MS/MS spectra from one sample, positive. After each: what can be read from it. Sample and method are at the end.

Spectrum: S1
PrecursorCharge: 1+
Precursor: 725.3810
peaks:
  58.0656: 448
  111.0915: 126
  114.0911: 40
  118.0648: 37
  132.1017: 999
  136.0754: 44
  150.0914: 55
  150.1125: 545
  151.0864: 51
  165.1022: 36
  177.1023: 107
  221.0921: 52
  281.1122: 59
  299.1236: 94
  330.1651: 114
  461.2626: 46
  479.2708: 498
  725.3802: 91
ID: Low-mass fragments fit 151.0864 C8H11N2O+, 150.1125 C6H16NO3+, 150.0914 C9H12NO+, 132.1017 C6H14NO2+, 111.0915 C6H11N2+, 58.0656 C3H8N+. Formula candidates: C31H57N4O15+, score 0.11. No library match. RT 0.3 min.

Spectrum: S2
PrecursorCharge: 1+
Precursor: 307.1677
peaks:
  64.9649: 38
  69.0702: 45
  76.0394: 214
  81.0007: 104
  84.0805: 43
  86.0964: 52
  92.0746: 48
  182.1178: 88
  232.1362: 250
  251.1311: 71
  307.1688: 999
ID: Precursor loses C2H5NO2 to 232.1362. Low-mass fragments fit 86.0964 C5H12N+, 84.0805 C5H10N+, 76.0394 C2H6NO2+, 69.0702 C5H9+. Formula candidates: C13H27N2O4S+, score 0.17. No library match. RT 2.5 min.

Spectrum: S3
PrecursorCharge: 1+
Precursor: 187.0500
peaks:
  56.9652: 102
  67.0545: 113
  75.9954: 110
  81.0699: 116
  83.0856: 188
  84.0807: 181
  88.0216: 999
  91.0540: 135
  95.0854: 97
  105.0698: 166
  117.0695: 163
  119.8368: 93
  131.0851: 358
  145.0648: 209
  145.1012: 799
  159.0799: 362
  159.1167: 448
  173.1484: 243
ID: Low-mass fragments fit 105.0698 C8H9+, 95.0854 C7H11+, 91.0540 C7H7+, 83.0856 C6H11+, 81.0699 C6H9+, 67.0545 C5H7+. No confident formula. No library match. RT 3.3 min.

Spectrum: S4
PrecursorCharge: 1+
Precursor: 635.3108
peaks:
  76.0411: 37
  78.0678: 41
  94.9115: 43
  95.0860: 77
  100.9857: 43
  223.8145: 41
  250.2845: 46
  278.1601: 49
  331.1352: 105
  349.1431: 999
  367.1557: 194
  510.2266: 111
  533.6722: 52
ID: Low-mass fragments fit 95.0860 C7H11+. Formula candidates: C39H43N2O6+, score 0.22. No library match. RT 5.2 min.

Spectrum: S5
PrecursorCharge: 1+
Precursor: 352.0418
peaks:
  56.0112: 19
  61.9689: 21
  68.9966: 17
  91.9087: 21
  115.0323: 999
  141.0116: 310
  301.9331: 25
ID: [M+H]+ of C14H13N3O4S2; best candidate, uncertain: Meloxicam, Cc1cnc(NC(=O)C2=C(O)c3ccccc3S(=O)(=O)N2C)s1. Class: Benzothiazines. RT 5.5 min.
Candidates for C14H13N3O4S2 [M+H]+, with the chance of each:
- Meloxicam, Cc1cnc(NC(=O)C2=C(O)c3ccccc3S(=O)(=O)N2C)s1 0.79
- not listed 0.21
Peaks:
- 141.0116 C5H5N2OS+
- 115.0323 C4H7N2S+

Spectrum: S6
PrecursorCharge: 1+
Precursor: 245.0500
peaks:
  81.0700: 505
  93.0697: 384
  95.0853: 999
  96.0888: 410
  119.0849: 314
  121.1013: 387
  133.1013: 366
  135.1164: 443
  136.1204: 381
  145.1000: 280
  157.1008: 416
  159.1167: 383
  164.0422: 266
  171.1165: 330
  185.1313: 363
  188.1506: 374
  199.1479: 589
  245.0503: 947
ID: No confident formula. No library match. RT 5.7 min.

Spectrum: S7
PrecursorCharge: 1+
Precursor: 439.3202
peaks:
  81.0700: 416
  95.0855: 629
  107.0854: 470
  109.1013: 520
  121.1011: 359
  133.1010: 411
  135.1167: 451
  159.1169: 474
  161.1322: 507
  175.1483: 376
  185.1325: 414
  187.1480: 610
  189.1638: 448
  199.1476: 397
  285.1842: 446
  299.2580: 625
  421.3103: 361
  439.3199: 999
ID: Tentative composition C29H43O3+. RT 5.9 min.
Peaks:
- 439.3199 C29H43O3+ (precursor)
- 421.3103 C29H41O2+ (H2O lost)
- 299.2580 C18H35O3+
- 285.1842 C19H25O2+
- 199.1476 C15H19+
- 189.1638 C14H21+
- 187.1480 C14H19+
- 185.1325 C14H17+
- 175.1483 C13H19+
- 161.1322 C12H17+
- 159.1169 C12H15+
- 135.1167 C10H15+
- 133.1010 C10H13+
- 121.1011 C9H13+
- 109.1013 C8H13+
- 107.0854 C8H11+
- 95.0855 C7H11+
- 81.0700 C6H9+

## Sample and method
Sample origin: Mus musculus
Mass spectrometer: Q Exactive
Latitude and longitude as deposited: 42.06 N, 87.67 W
Time: surgery
Treatment: MV
Extract: methanol-water (1:1)
Method: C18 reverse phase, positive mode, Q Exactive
Strain: C57BL/6N
Sleep: sleep deprivation
Material: stool
Project: ONR Primary - Stool
